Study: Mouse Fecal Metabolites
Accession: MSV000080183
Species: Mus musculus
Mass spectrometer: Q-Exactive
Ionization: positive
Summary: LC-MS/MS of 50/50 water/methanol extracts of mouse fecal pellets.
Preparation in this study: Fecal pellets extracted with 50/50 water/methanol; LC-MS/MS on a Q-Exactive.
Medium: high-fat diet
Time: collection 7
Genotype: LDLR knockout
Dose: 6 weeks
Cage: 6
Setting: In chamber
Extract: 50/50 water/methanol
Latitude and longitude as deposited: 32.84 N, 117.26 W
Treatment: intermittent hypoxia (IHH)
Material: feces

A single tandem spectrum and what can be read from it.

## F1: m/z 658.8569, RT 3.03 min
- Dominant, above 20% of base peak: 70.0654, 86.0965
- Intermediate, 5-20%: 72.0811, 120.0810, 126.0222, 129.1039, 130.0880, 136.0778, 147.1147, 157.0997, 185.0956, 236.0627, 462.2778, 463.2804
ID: Small ions: 120.0810 C8H10N+, 86.0965 C5H12N+, 72.0811 C4H10N+, 70.0654 C4H8N+. Often a marker: 120.0810 (phenylalanine immonium), 86.0965 (leucine or isoleucine immonium), 70.0654 (proline immonium); isomers are possible.
